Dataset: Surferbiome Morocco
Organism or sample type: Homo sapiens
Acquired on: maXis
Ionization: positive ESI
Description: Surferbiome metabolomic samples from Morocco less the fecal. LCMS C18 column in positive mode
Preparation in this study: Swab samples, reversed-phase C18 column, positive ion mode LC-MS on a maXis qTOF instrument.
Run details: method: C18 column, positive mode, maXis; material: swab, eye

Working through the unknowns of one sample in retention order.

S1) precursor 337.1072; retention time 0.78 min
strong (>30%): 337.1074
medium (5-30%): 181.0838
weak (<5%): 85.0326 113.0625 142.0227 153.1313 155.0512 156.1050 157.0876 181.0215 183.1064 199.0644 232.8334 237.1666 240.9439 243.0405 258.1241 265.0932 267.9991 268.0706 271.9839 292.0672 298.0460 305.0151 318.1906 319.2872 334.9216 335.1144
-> Composition C18H18NaO5+; not identified further. This ion alone may not settle the call.

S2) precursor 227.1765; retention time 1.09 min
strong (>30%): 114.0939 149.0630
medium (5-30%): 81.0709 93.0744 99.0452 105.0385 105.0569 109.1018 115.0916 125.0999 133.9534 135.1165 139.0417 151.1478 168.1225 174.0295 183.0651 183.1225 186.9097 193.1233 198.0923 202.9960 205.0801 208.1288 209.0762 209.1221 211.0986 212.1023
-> Composition C12H23N2O2+; not identified further. This scan alone may not settle the call.

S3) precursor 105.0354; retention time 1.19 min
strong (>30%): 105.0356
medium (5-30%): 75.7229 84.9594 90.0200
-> Best ion formula, uncertain: C7H5O+. May be an in-source fragment.

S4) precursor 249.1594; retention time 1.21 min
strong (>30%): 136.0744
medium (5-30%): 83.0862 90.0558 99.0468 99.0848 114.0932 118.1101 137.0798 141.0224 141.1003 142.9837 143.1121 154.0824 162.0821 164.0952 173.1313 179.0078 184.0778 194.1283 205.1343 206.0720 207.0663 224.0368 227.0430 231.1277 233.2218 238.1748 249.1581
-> Small ions: 90.0558 C3H8NO2+, 83.0862 C6H11+. Formula: undetermined. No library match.

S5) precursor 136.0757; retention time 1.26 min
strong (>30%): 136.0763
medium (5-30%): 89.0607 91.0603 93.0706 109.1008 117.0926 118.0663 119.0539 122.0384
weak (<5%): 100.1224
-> Best ion formula, uncertain: C8H10NO+.

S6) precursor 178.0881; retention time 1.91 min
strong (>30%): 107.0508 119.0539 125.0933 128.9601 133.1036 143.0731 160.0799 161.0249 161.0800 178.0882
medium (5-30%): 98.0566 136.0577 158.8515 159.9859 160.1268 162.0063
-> Best ion formula, uncertain: C10H12NO2+. Much of the strong signal is not assigned to this ion.

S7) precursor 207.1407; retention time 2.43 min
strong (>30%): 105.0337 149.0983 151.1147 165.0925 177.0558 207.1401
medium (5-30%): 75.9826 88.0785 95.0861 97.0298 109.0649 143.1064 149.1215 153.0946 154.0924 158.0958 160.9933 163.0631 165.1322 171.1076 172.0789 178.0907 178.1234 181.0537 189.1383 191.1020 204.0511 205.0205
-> Best ion formula, uncertain: C13H19O2+. This scan alone may not settle the call. Much of the strong signal is not assigned to this ion.

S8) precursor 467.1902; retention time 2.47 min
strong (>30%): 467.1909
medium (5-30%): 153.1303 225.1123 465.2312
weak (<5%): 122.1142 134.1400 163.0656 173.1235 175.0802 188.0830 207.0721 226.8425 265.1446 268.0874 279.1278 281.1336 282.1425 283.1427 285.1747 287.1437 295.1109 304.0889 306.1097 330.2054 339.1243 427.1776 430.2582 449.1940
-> [M+Na]+ of C21H32O10; a weak lead is dihydrophaseic acid 4-O-glucoside, CC(C=CC1(O)C2(C)COC1(C)CC(OC1OC(CO)C(O)C(O)C1O)C2)=CC(=O)O or something close to it. This ion alone may not settle the call. (p = 0.69).
Fragment ions: 467.1909 precursor | 285.1747 C15H25O5+ | 283.1427 C11H23O8+ | 279.1278 C15H19O5+ | 153.1303 C10H17O+

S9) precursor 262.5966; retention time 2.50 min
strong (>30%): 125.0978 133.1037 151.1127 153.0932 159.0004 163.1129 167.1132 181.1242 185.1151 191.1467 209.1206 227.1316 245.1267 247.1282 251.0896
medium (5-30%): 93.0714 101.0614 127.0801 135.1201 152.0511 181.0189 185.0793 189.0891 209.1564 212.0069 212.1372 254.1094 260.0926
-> Formula: undetermined. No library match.

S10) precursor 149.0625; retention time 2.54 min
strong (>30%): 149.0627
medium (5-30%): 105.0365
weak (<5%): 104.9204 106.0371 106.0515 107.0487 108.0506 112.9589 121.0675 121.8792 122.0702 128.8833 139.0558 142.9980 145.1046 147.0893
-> Precursor loses CO to 121.0675. Formula: undetermined. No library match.

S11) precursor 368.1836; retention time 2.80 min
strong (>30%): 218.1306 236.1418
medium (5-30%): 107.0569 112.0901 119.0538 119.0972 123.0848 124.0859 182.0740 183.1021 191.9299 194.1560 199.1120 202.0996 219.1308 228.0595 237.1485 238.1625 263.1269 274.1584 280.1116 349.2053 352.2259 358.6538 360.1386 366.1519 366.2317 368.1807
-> C17H26N3O6+; most likely C17H25N3O6 as [M+H]+. No structure assigned. Class: Pyrimidine nucleosides. This scan alone may not settle the call. (p = 0.85).
Ranked candidates for C17H25N3O6 [M+H]+: 0.12 CCCCCC(O)c1cnc2ccn(C3OC(CO)C(O)C3O)c(=O)n12 (in silico) | 0.88 none of these
Fragment ions: 368.1807 precursor | 280.1116 C16H14N3O2+ | 274.1584 C15H20N3O2+ | 263.1269 C10H19N2O6+ | 236.1418 C12H18N3O2+ | 218.1306 C12H16N3O+ | 202.0996 C11H12N3O+ | 194.1560 C12H20NO+ | 183.1021 C10H15O3+

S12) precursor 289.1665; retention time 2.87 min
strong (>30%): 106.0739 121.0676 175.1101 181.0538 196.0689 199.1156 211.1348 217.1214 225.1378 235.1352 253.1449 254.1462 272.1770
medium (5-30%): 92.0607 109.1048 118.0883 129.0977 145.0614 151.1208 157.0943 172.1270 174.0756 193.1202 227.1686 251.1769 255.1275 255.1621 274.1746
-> Precursor loses 2 H2O to 253.1449, 3 H2O to 235.1352. Small ions: 118.0883 C5H12NO2+. Formula: undetermined. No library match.

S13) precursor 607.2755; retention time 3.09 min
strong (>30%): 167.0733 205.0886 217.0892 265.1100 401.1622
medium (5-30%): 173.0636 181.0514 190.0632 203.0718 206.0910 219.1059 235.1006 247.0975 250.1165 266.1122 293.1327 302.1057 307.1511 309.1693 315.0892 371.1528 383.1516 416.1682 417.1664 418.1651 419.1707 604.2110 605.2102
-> C31H43O12+; most likely C31H42O12 as [M+H]+. No structure assigned. (p = 0.75).
Fragment ions: 419.1707 C22H27O8+ | 401.1622 C22H25O7+ | 383.1516 C22H23O6+ | 371.1528 C21H23O6+ | 315.0892 C17H15O6+ | 307.1511 C24H19+ | 293.1327 C23H17+ | 265.1100 C14H17O5+ | 247.0975 C14H15O4+ | 235.1006 C13H15O4+ | 217.0892 C13H13O3+ | 205.0886 C12H13O3+ | 203.0718 C12H11O3+ | 181.0514 C9H9O4+ | 167.0733 C9H11O3+

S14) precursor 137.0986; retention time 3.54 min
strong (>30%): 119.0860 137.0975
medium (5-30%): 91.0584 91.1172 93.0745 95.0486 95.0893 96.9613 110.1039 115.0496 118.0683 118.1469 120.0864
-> Best ion formula, uncertain: C9H13O+. This ion alone may not settle the call.

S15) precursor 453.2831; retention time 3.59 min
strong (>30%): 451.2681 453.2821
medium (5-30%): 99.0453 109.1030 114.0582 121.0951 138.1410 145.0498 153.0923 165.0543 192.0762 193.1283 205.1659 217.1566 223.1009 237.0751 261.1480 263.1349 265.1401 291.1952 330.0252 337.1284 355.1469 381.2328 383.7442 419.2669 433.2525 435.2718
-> Precursor loses H2O to 435.2718. Small ions: 109.1030 C8H13+. Formula: undetermined. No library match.

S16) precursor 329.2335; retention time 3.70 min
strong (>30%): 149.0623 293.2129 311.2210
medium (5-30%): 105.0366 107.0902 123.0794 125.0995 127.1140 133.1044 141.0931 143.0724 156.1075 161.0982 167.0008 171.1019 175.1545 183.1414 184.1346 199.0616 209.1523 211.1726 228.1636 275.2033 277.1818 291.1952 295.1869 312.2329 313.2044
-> Best ion formula, uncertain: C18H33O5+.

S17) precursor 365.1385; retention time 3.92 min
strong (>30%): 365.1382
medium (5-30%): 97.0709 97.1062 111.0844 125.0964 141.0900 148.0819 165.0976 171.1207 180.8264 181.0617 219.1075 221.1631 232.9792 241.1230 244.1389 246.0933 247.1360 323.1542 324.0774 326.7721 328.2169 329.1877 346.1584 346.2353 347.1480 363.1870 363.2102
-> Composition C20H22NaO5+; not identified further. This ion alone may not settle the call.

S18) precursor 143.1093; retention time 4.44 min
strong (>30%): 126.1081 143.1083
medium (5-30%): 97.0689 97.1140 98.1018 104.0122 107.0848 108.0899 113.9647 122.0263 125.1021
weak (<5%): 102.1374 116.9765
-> Composition C8H15O2+; not identified further. This scan alone may not settle the call.

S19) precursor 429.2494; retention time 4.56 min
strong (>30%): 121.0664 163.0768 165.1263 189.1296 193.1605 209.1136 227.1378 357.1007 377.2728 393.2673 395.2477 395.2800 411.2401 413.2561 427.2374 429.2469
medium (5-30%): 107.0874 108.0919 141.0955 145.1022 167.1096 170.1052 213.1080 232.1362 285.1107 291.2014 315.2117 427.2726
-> Precursor loses H2O to 411.2401. Small ions: 107.0874 C8H11+. Formula: undetermined. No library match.
